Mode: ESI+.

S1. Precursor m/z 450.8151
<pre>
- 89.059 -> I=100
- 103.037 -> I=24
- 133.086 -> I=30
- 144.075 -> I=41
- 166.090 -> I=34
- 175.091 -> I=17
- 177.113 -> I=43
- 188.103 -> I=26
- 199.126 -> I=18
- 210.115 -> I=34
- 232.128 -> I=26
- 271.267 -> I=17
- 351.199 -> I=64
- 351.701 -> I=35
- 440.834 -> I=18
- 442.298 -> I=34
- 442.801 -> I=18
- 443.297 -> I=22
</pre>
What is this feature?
Low-mass fragments fit 89.059 C4H9O2+. It comes off at 408 s.

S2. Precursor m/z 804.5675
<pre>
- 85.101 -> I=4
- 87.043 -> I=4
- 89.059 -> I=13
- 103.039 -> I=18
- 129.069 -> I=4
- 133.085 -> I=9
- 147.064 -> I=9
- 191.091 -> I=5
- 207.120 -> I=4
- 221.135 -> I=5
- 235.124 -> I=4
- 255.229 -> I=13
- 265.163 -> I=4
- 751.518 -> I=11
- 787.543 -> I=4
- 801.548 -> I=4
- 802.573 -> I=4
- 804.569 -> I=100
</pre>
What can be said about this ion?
Tentative composition C39H82NO15+. It comes off at 409 s.
Fragment ions: m/z 85.101 C6H13+; m/z 87.043 C4H7O2+; m/z 89.059 C4H9O2+; m/z 103.039 C4H7O3+; m/z 129.069 C10H9+; m/z 147.064 C6H11O4+; m/z 191.091 C8H15O5+; m/z 255.229 C16H31O2+; m/z 265.163 C12H25O6+; m/z 751.518 C39H75O13+ loss of 2 H2O + NH3; m/z 804.569 C39H82NO15+ precursor

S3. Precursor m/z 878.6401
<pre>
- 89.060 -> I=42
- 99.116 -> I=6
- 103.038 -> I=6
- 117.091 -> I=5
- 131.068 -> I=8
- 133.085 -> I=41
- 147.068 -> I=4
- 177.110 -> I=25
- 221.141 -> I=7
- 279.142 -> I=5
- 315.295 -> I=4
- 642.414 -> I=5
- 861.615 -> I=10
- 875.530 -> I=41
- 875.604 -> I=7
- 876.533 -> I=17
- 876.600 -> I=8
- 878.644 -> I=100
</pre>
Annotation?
Low-mass fragments fit 117.091 C6H13O2+, 103.038 C4H7O3+, 99.116 C7H15+, 89.060 C4H9O2+. It comes off at 409 s.

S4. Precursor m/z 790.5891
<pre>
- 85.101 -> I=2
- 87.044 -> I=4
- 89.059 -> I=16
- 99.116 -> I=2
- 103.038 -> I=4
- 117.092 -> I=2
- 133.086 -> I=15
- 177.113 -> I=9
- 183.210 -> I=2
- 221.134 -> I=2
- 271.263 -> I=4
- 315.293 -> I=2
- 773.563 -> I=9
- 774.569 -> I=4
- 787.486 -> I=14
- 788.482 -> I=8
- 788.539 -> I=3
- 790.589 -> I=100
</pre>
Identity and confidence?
Tentative composition C39H84NO14+. A better scan would help confirm this. It comes off at 409 s.
Fragment ions: m/z 85.101 C6H13+; m/z 87.044 C4H7O2+; m/z 89.059 C4H9O2+; m/z 99.116 C7H15+; m/z 103.038 C4H7O3+; m/z 183.210 C13H27+; m/z 271.263 C17H35O2+; m/z 773.563 C39H81O14+ loss of NH3; m/z 790.589 C39H84NO14+ precursor

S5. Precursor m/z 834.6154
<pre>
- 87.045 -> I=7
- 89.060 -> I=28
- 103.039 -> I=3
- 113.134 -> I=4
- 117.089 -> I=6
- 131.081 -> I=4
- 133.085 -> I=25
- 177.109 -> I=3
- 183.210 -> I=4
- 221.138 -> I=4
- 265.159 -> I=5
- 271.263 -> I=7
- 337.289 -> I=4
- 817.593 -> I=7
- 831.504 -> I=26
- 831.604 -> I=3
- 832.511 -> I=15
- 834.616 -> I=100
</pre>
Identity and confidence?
Tentative composition C41H88NO15+. It comes off at 409 s.

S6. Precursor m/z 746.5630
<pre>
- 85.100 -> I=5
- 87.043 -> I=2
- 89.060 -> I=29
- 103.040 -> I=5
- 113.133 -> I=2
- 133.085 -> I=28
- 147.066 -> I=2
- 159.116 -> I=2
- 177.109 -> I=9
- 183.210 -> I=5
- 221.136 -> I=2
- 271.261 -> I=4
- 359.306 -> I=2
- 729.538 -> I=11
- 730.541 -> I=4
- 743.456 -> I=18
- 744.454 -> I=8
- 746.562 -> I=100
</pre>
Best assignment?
Ion C37H80NO13+, likely [M+NH4]+ of C37H76O13; structure open. It comes off at 411 s.
Fragment ions: m/z 87.043 C4H7O2+; m/z 89.060 C4H9O2+; m/z 113.133 C8H17+; m/z 159.116 C12H15+; m/z 183.210 C13H27+; m/z 271.261 C17H35O2+; m/z 746.562 C37H80NO13+ precursor
Ranked candidates for C37H76O13 [M+NH4]+: CCCCCCCCCCCCCOCCOCCOCCOCCOCCOCCOCCOCCOCCOCCOCCOCCO (0.23); CC(C)CCCCCCCCCCOCCOCCOCCOCCOCCOCCOCCOCCOCCOCCOCCOCCO (0.06); other (0.71)

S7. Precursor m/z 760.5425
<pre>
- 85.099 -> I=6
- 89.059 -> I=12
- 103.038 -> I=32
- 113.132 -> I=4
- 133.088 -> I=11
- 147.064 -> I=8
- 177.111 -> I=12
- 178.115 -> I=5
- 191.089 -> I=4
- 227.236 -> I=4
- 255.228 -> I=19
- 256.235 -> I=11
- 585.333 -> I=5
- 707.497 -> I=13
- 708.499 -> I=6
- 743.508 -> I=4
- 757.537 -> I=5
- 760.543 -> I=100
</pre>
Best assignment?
Low-mass fragments fit 113.132 C8H17+, 103.038 C4H7O3+, 89.059 C4H9O2+. It comes off at 411 s.

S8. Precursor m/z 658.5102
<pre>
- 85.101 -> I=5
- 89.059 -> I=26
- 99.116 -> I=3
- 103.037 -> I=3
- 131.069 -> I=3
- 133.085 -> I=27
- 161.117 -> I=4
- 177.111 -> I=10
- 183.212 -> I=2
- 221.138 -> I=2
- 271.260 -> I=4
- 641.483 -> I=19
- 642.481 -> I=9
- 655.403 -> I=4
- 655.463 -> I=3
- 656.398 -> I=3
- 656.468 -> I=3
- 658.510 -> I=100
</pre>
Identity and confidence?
Tentatively C13-Alcohol-10-ethoxylate, CCCCCCCCCCCCCOCCOCCOCCOCCOCCOCCOCCOCCOCCOCCO or a related isomer (C33H68O11, [M+NH4]+). Likely class: Organooxygen compounds. It comes off at 412 s.
Fragment ions: m/z 85.101 C6H13+; m/z 89.059 C4H9O2+; m/z 99.116 C7H15+; m/z 161.117 C8H17O3+; m/z 641.483 C33H69O11+ loss of NH3; m/z 658.510 C33H72NO11+ precursor
Ranked candidates for C33H68O11 [M+NH4]+: C13-Alcohol-10-ethoxylate, CCCCCCCCCCCCCOCCOCCOCCOCCOCCOCCOCCOCCOCCOCCO (0.40); CC(C)CCCCCCCCCCOCCOCCOCCOCCOCCOCCOCCOCCOCCOCCO (0.07); other (0.53)

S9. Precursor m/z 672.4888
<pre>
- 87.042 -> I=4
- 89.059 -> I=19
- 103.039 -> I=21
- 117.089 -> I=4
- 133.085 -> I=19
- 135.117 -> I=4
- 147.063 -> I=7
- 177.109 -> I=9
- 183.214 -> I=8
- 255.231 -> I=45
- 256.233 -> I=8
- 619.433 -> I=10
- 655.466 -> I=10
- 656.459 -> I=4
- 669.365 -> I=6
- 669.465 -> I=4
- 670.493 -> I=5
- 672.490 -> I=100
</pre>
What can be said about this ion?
Tentative composition C33H70NO12+. It comes off at 412 s.
Fragment ions: m/z 89.059 C4H9O2+; m/z 103.039 C4H7O3+; m/z 147.063 C6H11O4+; m/z 255.231 C16H31O2+; m/z 672.490 C33H70NO12+ precursor
Ranked candidates for C33H66O12 [M+NH4]+: CCCCCCCCCCCCCOCCOCCOCCOCCOCCOCCOCCOCCOCCOCC(=O)O (0.14); other (0.86)

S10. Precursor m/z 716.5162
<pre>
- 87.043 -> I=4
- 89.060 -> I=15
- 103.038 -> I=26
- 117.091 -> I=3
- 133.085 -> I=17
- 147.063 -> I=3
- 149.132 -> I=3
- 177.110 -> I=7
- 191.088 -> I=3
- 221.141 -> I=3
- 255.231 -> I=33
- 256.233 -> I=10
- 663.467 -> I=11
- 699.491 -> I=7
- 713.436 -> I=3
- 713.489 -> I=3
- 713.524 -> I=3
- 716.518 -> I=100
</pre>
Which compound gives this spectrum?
Low-mass fragments fit 149.132 C11H17+, 103.038 C4H7O3+, 89.060 C4H9O2+, 87.043 C4H7O2+. It comes off at 412 s.

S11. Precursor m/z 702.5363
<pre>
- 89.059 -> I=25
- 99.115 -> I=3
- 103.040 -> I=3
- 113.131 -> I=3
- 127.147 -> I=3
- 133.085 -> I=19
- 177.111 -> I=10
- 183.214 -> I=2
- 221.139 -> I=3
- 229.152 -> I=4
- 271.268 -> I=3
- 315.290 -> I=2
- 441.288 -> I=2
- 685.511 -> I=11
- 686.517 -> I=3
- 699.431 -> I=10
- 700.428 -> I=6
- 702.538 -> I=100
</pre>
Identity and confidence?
Low-mass fragments fit 127.147 C9H19+, 99.115 C7H15+, 89.059 C4H9O2+. It comes off at 413 s.

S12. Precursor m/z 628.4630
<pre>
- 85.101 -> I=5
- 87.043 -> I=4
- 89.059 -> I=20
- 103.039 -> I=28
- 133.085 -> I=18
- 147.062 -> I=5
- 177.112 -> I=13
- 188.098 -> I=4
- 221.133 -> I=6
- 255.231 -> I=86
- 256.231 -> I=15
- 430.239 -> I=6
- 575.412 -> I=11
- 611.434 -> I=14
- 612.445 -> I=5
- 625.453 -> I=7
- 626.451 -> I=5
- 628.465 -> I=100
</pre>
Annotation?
Neutral losses: NH3 to 611.434. Low-mass fragments fit 103.039 C4H7O3+, 89.059 C4H9O2+, 85.101 C6H13+. It comes off at 414 s.

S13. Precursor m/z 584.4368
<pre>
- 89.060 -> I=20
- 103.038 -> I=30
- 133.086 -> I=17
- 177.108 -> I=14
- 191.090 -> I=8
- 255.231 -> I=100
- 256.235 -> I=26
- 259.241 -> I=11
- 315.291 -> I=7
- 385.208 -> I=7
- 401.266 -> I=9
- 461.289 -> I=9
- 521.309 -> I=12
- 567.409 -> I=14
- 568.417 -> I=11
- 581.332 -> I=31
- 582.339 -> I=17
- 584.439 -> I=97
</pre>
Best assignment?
Neutral losses: NH3 to 567.409. Low-mass fragments fit 103.038 C4H7O3+. It comes off at 414 s.

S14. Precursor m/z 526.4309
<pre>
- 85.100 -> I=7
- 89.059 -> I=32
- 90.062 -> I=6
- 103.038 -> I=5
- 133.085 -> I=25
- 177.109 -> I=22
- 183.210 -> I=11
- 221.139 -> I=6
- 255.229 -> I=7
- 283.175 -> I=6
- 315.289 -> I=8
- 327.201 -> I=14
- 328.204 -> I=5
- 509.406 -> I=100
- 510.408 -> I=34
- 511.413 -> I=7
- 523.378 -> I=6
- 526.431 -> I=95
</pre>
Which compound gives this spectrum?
Tentative composition C27H60NO8+. This ion alone may not settle the call. It comes off at 415 s.

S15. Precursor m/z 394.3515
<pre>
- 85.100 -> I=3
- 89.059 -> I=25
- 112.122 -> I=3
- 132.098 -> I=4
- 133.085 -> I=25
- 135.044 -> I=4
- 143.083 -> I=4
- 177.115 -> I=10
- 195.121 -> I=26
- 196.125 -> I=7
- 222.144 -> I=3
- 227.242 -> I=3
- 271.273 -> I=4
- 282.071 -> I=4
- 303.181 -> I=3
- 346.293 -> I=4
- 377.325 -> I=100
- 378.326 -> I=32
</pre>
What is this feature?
Ion C21H48NO5+, likely [M+NH4]+ of C21H44O5; structure open. Likely class: Organooxygen compounds. It comes off at 420 s.
Fragment ions: m/z 195.121 C8H19O5+; m/z 377.325 C21H45O5+ loss of NH3
Ranked candidates for C21H44O5 [M+NH4]+: 2-[2-[2-(2-tridecoxyethoxy)ethoxy]ethoxy]ethanol, CCCCCCCCCCCCCOCCOCCOCCOCCO (0.24); 2-[2-[2-[2-(11-methyldodecoxy)ethoxy]ethoxy]ethoxy]ethanol, CC(C)CCCCCCCCCCOCCOCCOCCOCCO (0.03); other (0.73)

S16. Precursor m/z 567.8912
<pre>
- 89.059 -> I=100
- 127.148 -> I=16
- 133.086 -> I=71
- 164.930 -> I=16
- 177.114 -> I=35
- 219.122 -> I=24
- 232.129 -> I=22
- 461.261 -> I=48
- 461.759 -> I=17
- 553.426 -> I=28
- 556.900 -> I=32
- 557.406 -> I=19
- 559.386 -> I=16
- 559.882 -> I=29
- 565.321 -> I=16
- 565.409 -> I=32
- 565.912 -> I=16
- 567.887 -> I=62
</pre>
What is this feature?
Low-mass fragments fit 127.148 C9H19+, 89.059 C4H9O2+. It comes off at 421 s.

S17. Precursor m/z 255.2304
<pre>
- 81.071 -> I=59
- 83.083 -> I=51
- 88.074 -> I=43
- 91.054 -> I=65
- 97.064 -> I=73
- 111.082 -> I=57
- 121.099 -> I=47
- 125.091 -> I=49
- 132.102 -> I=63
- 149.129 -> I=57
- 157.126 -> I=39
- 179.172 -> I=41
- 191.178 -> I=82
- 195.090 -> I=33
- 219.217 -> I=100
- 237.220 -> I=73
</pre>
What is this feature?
Composition C16H31O2+; not identified further. A better scan would help confirm this. Some main peaks are unassigned, so the spectrum may be mixed. It comes off at 426 s.

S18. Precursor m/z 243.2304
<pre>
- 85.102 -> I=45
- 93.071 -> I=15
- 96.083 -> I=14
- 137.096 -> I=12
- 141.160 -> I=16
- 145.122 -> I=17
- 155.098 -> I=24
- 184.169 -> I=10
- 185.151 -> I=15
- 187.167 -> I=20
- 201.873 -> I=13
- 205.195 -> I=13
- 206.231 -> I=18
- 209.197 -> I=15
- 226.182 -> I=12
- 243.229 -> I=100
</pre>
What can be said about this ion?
Composition C15H31O2+; not identified further. A better scan would help confirm this. It comes off at 431 s.

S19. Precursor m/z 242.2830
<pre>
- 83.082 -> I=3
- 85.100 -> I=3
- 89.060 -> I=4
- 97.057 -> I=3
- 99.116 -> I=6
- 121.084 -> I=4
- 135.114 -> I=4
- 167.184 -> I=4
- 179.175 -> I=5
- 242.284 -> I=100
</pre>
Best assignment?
Tentative composition C16H36N+. It comes off at 436 s.

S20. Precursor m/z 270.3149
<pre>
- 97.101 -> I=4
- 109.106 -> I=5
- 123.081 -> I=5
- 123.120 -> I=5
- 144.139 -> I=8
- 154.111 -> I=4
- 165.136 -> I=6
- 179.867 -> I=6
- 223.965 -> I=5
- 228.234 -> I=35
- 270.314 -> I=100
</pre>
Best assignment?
Tentative composition C18H40N+. It comes off at 436 s.

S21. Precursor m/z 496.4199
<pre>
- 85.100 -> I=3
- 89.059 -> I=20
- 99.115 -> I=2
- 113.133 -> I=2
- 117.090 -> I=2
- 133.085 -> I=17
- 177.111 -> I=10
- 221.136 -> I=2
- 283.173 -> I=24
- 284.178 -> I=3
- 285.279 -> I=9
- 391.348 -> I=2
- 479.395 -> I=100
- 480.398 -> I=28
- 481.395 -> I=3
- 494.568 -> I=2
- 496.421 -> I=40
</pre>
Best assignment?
Tentatively 3,6,9,12,15,18-Hexaoxadotriacontan-1-ol, CCCCCCCCCCCCCCOCCOCCOCCOCCOCCOCCO or a related isomer (C26H54O7, [M+NH4]+). Likely class: Organooxygen compounds. It comes off at 437 s.
Fragment ions: m/z 283.173 C12H27O7+; m/z 479.395 C26H55O7+ loss of NH3; m/z 496.421 C26H58NO7+ precursor
Ranked candidates for C26H54O7 [M+NH4]+: 3,6,9,12,15,18-Hexaoxadotriacontan-1-ol, CCCCCCCCCCCCCCOCCOCCOCCOCCOCCOCCO (0.67); other (0.33)

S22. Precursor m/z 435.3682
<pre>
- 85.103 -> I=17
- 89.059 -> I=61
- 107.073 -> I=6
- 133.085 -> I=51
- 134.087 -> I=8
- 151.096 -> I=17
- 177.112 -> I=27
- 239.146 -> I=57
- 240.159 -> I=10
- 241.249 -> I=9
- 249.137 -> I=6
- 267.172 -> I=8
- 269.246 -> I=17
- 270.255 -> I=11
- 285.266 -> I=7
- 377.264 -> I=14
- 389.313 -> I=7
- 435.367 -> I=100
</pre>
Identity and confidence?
Ion C24H51O6+, likely [M+H]+ of C24H50O6; structure open. It comes off at 438 s.
Fragment ions: m/z 151.096 C6H15O4+; m/z 239.146 C10H23O6+; m/z 435.367 C24H51O6+ precursor
Ranked candidates for C24H50O6 [M+H]+: CCCCCCCCCCCCCCOCCOCCOCCOCCOCCO (0.38); CCCCCCCCOCCOCCOCCOCCOCCOCCCCCC (0.19); CCCCCCCOCCOCCOCCOCCOCCOCCCCCCC (0.04); CCCCCCCCCCOCCOCCOCCOCCOCCOCCCC (0.03); other (0.36)

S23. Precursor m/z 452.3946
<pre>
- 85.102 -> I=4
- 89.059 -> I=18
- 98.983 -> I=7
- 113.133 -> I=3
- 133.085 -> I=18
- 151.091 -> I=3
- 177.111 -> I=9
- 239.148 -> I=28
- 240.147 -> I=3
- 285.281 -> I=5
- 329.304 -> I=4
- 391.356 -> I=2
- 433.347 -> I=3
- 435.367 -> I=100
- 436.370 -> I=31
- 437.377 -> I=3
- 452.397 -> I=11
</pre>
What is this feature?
Tentatively CCCCCCCCCCCCCCOCCOCCOCCOCCOCCO or a related isomer (C24H50O6, [M+NH4]+). Likely class: Organooxygen compounds. It comes off at 439 s.
Fragment ions: m/z 239.148 C10H23O6+; m/z 435.367 C24H51O6+ loss of NH3; m/z 452.397 C24H54NO6+ precursor
Ranked candidates for C24H50O6 [M+NH4]+: CCCCCCCCCCCCCCOCCOCCOCCOCCOCCO (0.64); other (0.36)

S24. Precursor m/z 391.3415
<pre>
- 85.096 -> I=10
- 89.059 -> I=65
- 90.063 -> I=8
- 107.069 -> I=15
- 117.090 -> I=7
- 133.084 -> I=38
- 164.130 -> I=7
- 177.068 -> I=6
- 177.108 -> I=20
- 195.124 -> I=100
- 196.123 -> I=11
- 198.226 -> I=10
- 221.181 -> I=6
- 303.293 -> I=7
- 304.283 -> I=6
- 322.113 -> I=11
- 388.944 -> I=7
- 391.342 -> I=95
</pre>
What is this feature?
Tentative composition C22H47O5+. A better scan would help confirm this. It comes off at 439 s.

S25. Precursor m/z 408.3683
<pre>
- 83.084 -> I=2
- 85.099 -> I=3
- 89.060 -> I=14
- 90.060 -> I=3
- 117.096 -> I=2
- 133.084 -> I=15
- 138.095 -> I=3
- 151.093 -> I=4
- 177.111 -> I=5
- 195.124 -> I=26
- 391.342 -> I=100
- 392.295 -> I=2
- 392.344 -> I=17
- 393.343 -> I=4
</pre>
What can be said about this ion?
Composition C22H50NO5+; not identified further. A better scan would help confirm this. It comes off at 440 s.

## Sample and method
Sample origin: Homo sapiens
Instrument: maXis impact HD
Sample: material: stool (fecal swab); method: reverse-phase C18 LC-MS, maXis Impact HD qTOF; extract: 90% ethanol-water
Title: American Gut Phase 1 - Metabolomics
Tags: human, stool, fecal, metabolome
Accession: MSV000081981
